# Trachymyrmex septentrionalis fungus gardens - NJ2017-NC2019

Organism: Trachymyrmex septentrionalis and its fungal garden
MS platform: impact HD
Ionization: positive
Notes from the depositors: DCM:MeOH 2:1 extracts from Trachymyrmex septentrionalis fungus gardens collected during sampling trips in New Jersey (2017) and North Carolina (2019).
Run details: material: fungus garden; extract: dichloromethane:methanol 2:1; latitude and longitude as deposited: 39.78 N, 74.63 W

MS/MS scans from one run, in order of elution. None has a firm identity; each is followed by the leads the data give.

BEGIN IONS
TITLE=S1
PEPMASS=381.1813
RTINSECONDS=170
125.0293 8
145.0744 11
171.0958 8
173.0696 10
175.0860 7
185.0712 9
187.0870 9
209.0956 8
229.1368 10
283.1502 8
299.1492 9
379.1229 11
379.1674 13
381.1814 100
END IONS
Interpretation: Best ion formula, uncertain: C22H25N2O4+.

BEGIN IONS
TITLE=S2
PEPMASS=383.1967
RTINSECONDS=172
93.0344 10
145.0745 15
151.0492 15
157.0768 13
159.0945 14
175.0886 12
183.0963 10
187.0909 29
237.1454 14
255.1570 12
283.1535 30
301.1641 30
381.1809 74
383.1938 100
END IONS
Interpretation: No annotation.

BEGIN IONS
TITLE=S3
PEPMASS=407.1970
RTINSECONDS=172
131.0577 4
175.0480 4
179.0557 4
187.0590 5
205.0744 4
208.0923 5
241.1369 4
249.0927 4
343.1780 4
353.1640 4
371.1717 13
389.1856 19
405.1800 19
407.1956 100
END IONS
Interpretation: Neutral losses: H2O to 389.1856, 3 H2O to 353.1640.

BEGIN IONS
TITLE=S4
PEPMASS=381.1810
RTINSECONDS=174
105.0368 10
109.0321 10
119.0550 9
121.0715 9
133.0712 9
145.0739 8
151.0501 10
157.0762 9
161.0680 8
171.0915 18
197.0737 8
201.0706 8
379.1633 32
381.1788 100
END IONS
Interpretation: Ion formula C22H25N2O4+; adduct and structure open. This scan alone may not settle the call.

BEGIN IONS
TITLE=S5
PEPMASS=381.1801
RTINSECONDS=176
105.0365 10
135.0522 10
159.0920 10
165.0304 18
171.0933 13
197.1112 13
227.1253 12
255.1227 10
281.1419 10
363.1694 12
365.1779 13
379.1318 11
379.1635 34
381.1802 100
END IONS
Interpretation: Best ion formula, uncertain: C22H25N2O4+. This scan alone may not settle the call.

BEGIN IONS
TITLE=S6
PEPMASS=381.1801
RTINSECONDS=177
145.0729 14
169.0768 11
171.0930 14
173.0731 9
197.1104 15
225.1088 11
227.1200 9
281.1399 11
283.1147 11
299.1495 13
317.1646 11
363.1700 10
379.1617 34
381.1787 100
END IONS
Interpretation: Best ion formula, uncertain: C22H25N2O4+. This scan alone may not settle the call.

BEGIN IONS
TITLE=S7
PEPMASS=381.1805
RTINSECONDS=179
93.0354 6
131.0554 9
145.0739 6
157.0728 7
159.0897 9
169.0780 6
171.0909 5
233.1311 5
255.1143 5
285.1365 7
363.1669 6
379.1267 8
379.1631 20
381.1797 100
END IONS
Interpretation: Best ion formula, uncertain: C22H25N2O4+. This scan alone may not settle the call.

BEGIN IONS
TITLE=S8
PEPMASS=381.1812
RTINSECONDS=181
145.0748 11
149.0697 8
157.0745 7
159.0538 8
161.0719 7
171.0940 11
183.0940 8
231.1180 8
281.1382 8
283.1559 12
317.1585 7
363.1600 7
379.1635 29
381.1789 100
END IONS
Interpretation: Ion formula C22H25N2O4+; adduct and structure open. This scan alone may not settle the call.

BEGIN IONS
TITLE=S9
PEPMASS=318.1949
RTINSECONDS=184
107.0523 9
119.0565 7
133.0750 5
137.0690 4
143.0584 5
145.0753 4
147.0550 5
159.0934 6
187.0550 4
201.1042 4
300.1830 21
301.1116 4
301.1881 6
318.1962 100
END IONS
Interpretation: Neutral losses: H2O to 300.1830.

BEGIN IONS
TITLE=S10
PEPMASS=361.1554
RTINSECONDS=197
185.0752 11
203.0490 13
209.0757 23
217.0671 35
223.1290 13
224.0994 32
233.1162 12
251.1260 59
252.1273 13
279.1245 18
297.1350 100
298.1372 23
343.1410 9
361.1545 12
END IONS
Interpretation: C19H22FN2O4+; most likely C19H21FN2O4 as [M+H]+. No structure assigned. This scan alone may not settle the call. Estimated probability 0.79.
Annotated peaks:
- m/z 361.1545 C19H22FN2O4+ (precursor)
- m/z 297.1350 C18H19NO3+•
- m/z 279.1245 C18H17NO2+•
- m/z 224.0994 C16H13F+•
- m/z 209.0757 C15H10F+
- m/z 185.0752 C13H10F+
Structure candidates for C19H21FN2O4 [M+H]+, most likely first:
- nadifloxacin, CC1CCc2c(N3CCC(O)CC3)c(F)cc3c(=O)c(C(=O)O)cn1c23 (0.25)
- CC1C(=O)Cc2c(N3CCC(O)CC3)c(F)cc3c2N1C=CC3C(=O)O (0.05)
- none of these (0.70)

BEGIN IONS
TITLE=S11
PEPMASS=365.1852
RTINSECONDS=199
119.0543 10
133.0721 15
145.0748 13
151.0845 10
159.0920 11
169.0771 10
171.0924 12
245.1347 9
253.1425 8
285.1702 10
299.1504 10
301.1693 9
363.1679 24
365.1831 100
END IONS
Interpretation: Neutral losses: CH2O2 + H2O to 301.1693. Low-mass fragments fit 159.0920 C10H11N2+.

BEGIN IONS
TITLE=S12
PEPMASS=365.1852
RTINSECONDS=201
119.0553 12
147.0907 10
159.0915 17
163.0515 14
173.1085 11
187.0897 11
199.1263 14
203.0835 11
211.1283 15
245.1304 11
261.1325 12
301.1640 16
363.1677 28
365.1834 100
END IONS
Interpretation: Low-mass fragments fit 159.0915 C10H11N2+.

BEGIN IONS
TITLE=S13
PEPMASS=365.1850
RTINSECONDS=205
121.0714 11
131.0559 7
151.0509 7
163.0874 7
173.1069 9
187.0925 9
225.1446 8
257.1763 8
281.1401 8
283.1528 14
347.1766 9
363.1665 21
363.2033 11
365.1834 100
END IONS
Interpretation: Low-mass fragments fit 173.1069 C11H13N2+.

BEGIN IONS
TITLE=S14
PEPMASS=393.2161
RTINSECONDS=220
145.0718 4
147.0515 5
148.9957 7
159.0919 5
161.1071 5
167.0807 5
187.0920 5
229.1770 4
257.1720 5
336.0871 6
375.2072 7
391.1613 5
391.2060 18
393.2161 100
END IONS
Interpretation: Low-mass fragments fit 161.1071 C10H13N2+, 159.0919 C10H11N2+.

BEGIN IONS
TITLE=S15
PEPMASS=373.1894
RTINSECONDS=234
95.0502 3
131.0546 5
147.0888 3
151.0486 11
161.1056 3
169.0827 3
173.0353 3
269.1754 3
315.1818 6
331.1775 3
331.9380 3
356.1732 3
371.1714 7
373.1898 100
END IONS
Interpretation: Best ion formula, uncertain: C22H26N2NaO2+. This ion alone may not settle the call.

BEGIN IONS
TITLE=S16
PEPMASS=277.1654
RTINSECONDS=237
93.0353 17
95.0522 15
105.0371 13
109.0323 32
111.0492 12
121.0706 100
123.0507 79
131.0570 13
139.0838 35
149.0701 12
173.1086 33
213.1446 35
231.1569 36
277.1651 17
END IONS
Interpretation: No annotation.

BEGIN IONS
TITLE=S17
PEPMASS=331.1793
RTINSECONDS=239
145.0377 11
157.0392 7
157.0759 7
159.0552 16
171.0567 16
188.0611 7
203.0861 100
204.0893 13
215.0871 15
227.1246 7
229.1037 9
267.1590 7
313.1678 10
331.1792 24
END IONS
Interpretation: Tentative formulas, best first: C15H28N2O4P+ (score 0.12, explains 58%). Low-mass fragments fit 157.0759 C10H9N2+, 157.0392 C9H5N2O+.

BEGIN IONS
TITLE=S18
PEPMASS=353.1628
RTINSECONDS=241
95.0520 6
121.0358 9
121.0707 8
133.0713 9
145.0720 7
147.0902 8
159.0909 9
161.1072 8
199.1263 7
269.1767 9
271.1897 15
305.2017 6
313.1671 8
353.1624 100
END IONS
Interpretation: Low-mass fragments fit 161.1072 C10H13N2+.

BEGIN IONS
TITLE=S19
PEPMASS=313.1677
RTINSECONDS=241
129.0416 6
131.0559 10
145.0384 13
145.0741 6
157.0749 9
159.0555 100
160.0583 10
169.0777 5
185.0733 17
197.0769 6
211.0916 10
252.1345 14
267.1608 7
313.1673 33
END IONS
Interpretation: Tentative formulas, best first: C15H26N2O3P+ (score 0.12, explains 37%).

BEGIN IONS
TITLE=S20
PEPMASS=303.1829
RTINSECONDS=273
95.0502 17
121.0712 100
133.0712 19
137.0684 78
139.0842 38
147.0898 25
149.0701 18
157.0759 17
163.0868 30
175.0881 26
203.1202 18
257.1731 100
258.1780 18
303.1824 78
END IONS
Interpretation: Low-mass fragments fit 157.0759 C10H9N2+.

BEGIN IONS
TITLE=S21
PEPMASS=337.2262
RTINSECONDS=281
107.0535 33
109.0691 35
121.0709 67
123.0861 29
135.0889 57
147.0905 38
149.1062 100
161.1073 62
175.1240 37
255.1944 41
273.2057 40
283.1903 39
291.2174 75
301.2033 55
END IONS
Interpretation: Neutral losses: 2 H2O to 301.2033. Low-mass fragments fit 161.1073 C10H13N2+.

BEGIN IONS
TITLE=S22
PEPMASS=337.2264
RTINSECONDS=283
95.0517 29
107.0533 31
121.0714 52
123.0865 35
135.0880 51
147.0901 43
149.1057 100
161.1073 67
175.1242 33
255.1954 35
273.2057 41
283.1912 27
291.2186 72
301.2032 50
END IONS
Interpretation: Low-mass fragments fit 161.1073 C10H13N2+.

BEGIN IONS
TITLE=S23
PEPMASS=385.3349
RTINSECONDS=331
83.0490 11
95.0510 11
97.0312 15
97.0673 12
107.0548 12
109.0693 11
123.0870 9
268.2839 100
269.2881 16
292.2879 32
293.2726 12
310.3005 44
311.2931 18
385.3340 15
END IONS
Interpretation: Low-mass fragments fit 83.0490 C5H7O+.

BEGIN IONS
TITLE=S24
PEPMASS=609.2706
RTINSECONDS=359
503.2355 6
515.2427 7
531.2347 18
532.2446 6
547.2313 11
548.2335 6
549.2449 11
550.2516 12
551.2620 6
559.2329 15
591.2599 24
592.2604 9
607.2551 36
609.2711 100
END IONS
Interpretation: Best ion formula, uncertain: C34H41O10+. This scan alone may not settle the call.

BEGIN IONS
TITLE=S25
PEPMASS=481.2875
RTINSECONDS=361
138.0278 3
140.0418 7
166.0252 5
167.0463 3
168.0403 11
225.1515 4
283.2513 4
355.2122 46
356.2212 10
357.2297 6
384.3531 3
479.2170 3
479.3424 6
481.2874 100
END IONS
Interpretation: Low-mass fragments fit 168.0403 C6H6N3O3+, 166.0252 C6H4N3O3+.

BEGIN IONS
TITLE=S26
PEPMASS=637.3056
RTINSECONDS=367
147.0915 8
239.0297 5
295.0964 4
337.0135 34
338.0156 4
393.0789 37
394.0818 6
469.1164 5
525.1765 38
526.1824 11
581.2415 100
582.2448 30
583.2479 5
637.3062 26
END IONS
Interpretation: Neutral losses: C4H8 to 581.2415. Low-mass fragments fit 147.0915 C9H11N2+.

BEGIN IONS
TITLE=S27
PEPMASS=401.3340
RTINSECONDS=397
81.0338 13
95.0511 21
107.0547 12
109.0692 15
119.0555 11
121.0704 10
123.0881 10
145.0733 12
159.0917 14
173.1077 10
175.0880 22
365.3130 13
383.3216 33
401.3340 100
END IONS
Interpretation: Neutral losses: H2O to 383.3216, 2 H2O to 365.3130. Low-mass fragments fit 173.1077 C11H13N2+, 159.0917 C10H11N2+, 81.0338 C5H5O+.

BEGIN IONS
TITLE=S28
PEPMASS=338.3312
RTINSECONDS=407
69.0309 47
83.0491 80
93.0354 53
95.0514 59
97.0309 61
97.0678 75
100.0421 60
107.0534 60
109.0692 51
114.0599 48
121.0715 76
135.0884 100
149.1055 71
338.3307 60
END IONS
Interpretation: Low-mass fragments fit 83.0491 C5H7O+.

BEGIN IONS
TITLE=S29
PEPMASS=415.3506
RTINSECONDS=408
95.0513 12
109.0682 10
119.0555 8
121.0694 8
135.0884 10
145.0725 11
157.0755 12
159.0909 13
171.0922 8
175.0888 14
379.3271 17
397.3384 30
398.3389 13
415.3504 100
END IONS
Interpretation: Neutral losses: H2O to 397.3384. Low-mass fragments fit 171.0922 C11H11N2+.
